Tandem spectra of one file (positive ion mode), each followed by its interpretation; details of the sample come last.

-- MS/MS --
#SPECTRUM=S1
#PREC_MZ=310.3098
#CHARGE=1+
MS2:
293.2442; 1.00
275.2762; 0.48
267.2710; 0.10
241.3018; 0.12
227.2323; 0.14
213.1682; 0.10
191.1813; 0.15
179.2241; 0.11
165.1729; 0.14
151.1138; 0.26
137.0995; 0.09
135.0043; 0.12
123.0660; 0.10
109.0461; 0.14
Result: Tentative composition C20H40NO+. Some main peaks are unassigned, so the spectrum may be mixed. Retention time: 1281 s.

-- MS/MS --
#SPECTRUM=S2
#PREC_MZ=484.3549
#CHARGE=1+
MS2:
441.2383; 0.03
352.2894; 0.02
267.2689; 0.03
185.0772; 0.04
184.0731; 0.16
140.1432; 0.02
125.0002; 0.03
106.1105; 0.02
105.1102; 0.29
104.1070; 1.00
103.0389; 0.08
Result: By mass alone: 104.1070 C5H14NO+, 103.0389 C4H7O3+. Possible markers: 104.1070 (choline). Retention time: 1315 s.

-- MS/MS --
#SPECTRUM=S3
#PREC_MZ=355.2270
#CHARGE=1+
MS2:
337.2744; 0.12
308.3731; 0.02
299.1947; 0.14
233.8360; 0.06
233.1546; 1.00 C15H21O2+
215.1164; 0.03
161.1313; 0.02
149.0532; 0.06
135.0873; 0.08
Result: Likely formula C23H30O3 ([M+H]+, ion C23H31O3+). A better scan would help confirm this. Retention time: 1237 s.

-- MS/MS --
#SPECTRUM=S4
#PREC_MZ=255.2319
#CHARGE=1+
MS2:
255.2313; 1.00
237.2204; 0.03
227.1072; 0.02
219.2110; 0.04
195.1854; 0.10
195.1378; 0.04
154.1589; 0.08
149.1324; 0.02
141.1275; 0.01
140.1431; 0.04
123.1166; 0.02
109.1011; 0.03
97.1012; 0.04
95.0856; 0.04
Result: Likely formula C16H30O2 ([M+H]+, ion C16H31O2+). Retention time: 1336 s.

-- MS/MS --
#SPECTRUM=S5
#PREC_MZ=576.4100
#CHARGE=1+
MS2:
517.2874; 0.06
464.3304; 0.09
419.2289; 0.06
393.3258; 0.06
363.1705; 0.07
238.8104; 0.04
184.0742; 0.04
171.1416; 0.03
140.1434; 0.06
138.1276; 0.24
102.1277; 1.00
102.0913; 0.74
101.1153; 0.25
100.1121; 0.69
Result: By mass alone: 140.1434 C9H18N+, 138.1276 C9H16N+, 102.1277 C6H16N+, 100.1121 C6H14N+. Retention time: 1229 s.

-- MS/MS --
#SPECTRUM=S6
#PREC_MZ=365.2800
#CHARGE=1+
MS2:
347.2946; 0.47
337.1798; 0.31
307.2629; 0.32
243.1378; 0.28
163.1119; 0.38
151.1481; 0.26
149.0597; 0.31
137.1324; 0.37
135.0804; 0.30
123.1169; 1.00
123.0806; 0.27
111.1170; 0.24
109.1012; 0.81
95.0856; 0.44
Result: By mass alone: 151.1481 C11H19+, 137.1324 C10H17+, 123.1169 C9H15+, 111.1170 C8H15+, 109.1012 C8H13+, 95.0856 C7H11+. Retention time: 1261 s.

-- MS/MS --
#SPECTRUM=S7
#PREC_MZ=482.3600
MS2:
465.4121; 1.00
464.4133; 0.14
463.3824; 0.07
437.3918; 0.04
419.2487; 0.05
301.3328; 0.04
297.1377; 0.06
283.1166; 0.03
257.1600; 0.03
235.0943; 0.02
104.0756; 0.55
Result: Ion formula C24H53NO6P+; adduct and structure open. A better scan would help confirm this. Some main peaks are unassigned, so the spectrum may be mixed. Retention time: 1318 s.

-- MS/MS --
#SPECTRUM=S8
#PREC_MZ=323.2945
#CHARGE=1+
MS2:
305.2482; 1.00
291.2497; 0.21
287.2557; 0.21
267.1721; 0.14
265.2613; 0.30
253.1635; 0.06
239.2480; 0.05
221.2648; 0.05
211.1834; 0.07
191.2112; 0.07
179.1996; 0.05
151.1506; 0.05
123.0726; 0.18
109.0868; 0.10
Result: Tentative composition C21H39O2+. A better scan would help confirm this. Some main peaks are unassigned, so the spectrum may be mixed. Retention time: 1301 s.

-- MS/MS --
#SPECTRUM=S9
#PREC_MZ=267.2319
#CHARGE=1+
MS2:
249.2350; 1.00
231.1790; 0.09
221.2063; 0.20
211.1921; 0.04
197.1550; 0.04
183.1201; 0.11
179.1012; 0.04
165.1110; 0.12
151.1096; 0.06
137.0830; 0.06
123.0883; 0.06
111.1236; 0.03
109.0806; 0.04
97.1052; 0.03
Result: Ion formula C17H31O2+; adduct and structure open. A better scan would help confirm this. Some main peaks are unassigned, so the spectrum may be mixed. Retention time: 1247 s.

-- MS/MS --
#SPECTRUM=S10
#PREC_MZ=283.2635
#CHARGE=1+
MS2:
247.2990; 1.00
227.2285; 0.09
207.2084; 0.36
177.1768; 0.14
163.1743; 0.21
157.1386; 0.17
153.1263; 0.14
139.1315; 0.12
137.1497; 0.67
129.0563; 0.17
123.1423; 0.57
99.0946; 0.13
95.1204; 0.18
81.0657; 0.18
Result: Tentative composition C18H35O2+. Some main peaks are unassigned, so the spectrum may be mixed. Retention time: 1276 s.

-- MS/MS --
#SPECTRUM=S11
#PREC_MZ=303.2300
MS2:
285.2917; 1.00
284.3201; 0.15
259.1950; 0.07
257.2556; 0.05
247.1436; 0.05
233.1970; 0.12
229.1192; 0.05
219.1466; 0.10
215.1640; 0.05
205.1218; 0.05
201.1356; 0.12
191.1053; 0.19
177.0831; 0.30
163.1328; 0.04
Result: Tentative composition C20H31O2+. A better scan would help confirm this. Some main peaks are unassigned, so the spectrum may be mixed. Retention time: 1319 s.

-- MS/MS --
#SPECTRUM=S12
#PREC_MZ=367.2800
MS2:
367.2839; 1.00 C22H39O4+ (precursor)
349.3098; 0.03
349.2158; 0.05
265.2523; 0.05 C18H33O+
245.1536; 0.05
189.1273; 0.12 C13H17O+
149.0596; 0.44 C9H9O2+
135.1168; 0.04 C10H15+
135.0804; 0.03 C9H11O+
123.1168; 0.04 C9H15+
121.1012; 0.04 C9H13+
109.1012; 0.06 C8H13+
97.1012; 0.05 C7H13+
95.0856; 0.07 C7H11+
Result: Tentative composition C22H39O4+. Retention time: 1289 s.

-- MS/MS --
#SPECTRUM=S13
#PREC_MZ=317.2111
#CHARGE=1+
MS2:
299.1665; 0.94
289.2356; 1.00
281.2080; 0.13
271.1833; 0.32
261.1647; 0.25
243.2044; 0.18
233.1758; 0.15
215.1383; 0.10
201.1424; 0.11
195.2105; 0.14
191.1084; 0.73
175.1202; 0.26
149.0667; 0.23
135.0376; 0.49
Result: Tentative composition C20H29O3+. Some main peaks are unassigned, so the spectrum may be mixed. Retention time: 1241 s.

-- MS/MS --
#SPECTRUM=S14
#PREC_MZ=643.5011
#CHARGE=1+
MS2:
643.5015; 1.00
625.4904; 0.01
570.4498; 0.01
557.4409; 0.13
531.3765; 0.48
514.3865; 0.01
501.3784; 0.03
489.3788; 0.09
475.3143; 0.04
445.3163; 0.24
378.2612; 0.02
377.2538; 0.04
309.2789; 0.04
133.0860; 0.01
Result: Reads as inorganic or metal-containing ion. A better scan would help confirm this. Retention time: 1338 s.

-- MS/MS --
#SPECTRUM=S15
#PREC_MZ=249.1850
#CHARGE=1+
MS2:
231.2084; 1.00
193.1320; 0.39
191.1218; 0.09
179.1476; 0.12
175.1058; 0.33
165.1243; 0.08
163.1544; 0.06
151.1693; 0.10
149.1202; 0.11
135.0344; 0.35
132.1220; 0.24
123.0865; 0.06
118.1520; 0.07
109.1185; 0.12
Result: Ion formula C16H25O2+; adduct and structure open. A better scan would help confirm this. Some main peaks are unassigned, so the spectrum may be mixed. Retention time: 1295 s.

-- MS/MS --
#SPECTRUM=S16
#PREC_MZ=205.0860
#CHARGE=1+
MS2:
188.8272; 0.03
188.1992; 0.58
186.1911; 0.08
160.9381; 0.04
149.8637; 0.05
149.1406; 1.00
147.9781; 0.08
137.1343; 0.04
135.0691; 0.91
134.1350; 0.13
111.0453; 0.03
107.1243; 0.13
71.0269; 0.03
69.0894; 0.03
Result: Ion formula C12H13O3+; adduct and structure open. A better scan would help confirm this. Some main peaks are unassigned, so the spectrum may be mixed. Retention time: 1276 s.

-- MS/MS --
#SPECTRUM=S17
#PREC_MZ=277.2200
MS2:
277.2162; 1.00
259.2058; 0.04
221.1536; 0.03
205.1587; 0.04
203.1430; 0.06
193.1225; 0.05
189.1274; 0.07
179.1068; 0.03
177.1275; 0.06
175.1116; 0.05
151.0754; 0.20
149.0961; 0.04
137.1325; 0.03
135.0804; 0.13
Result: No confident match or formula. Retention time: 1311 s.

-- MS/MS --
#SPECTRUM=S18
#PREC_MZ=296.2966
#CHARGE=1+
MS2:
296.2946; 1.00 C19H38NO+ (precursor)
278.2473; 0.04
240.2319; 0.03 C15H30NO+ loss of C4H8
226.2164; 0.04 C14H28NO+ loss of C5H10
212.2005; 0.04 C13H26NO+ loss of C6H12
198.1850; 0.04 C12H24NO+ loss of C7H14
184.1693; 0.04 C11H22NO+
170.1538; 0.05 C10H20NO+
156.1382; 0.05 C9H18NO+
142.1225; 0.04 C8H16NO+
128.1069; 0.04 C7H14NO+
125.1324; 0.04 C9H17+
111.1169; 0.12 C8H15+
97.1012; 0.15 C7H13+
Result: Likely formula C19H37NO ([M+H]+, ion C19H38NO+). Retention time: 1327 s.

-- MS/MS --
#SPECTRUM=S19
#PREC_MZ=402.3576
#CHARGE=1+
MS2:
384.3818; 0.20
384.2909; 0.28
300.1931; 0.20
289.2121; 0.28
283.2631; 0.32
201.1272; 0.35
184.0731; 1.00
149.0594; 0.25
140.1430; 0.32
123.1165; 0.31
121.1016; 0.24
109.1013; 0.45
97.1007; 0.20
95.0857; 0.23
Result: By mass alone: 140.1430 C9H18N+, 123.1165 C9H15+, 121.1016 C9H13+, 109.1013 C8H13+, 97.1007 C7H13+, 95.0857 C7H11+. Retention time: 1222 s.

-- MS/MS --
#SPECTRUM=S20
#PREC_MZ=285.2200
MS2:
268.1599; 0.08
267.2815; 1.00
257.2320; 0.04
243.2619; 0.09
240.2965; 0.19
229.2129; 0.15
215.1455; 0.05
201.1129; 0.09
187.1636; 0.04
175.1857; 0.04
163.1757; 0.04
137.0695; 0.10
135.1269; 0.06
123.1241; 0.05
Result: Ion formula C20H29O+; adduct and structure open. A better scan would help confirm this. Some main peaks are unassigned, so the spectrum may be mixed. Retention time: 1305 s.

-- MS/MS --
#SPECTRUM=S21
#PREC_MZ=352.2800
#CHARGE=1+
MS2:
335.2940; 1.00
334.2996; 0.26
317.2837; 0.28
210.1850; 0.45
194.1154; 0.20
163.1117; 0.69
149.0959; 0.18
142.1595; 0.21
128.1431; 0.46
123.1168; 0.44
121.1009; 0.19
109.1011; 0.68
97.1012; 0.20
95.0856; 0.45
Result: By mass alone: 142.1595 C9H20N+, 128.1431 C8H18N+, 123.1168 C9H15+, 121.1009 C9H13+, 109.1011 C8H13+, 97.1012 C7H13+, 95.0856 C7H11+. Retention time: 1254 s.

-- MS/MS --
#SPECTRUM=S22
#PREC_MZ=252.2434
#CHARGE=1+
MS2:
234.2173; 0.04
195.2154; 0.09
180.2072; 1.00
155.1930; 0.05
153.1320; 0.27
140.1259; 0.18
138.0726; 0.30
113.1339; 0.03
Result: Ion formula C15H30N3+; adduct and structure open. A better scan would help confirm this. Some main peaks are unassigned, so the spectrum may be mixed. Retention time: 1322 s.

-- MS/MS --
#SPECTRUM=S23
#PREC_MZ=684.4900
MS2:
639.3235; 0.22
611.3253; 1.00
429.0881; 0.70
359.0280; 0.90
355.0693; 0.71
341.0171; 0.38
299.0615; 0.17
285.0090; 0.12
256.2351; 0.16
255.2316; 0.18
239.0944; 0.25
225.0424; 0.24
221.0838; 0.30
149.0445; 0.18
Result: Reads as siloxane background ion. Retention time: 1220 s.

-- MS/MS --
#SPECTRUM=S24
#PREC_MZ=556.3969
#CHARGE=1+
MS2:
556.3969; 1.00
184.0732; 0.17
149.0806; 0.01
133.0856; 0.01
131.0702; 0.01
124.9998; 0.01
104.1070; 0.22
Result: By mass alone: 104.1070 C5H14NO+. Possible markers: 104.1070 (choline). Formula candidates: C27H59NO8P+ (score 0.26, explains 100%). Retention time: 1241 s.

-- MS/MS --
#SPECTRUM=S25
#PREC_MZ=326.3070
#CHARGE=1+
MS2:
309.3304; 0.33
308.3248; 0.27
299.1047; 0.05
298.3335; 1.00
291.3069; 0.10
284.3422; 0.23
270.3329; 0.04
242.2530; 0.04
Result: Tentative composition C20H40NO2+. Some main peaks are unassigned, so the spectrum may be mixed. Retention time: 1268 s.

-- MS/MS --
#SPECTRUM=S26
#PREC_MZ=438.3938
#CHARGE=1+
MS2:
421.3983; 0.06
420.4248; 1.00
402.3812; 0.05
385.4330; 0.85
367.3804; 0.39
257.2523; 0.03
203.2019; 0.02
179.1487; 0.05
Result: Ion formula C27H52NO3+; adduct and structure open. A better scan would help confirm this. Some main peaks are unassigned, so the spectrum may be mixed. Retention time: 1258 s.

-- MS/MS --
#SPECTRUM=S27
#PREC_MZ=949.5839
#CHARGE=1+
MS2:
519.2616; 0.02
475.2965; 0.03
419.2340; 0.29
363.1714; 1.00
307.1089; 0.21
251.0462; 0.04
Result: Tentative composition C56H87O8P2+. Retention time: 1214 s.
Chance of each structure for C28H43O4P [2M+H]+: bis(2,4-ditert-butylphenyl) hydrogen phosphate, CC(C)(C)c1ccc(OP(=O)(O)Oc2ccc(C(C)(C)C)cc2C(C)(C)C)c(C(C)(C)C)c1 30%; not listed 70%

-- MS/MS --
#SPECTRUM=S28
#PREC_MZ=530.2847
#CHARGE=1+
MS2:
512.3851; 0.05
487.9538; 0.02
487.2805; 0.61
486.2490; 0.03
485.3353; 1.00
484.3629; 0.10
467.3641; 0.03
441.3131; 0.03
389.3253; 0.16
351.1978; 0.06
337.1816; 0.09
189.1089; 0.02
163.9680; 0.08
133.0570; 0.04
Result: Ion formula C24H46NNaO8P+; adduct and structure open. A better scan would help confirm this. Some main peaks are unassigned, so the spectrum may be mixed. Retention time: 1290 s.

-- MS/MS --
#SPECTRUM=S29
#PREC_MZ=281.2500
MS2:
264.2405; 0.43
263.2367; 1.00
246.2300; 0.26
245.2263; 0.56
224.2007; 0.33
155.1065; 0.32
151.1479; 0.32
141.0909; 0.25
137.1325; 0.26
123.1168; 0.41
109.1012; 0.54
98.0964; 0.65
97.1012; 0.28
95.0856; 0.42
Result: No annotation. Retention time: 1328 s.

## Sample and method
Source: Homo sapiens
MS platform: LTQ Orbitrap Velos
Study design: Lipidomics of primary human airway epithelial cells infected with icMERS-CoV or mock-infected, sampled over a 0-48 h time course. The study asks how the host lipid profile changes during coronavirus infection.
This injection: time: 0 h; treatment: mock infection; method: lipidomics LC-MS/MS positive mode, HSS T3 column, LTQ Orbitrap Velos; material: primary human airway epithelial cells
Study: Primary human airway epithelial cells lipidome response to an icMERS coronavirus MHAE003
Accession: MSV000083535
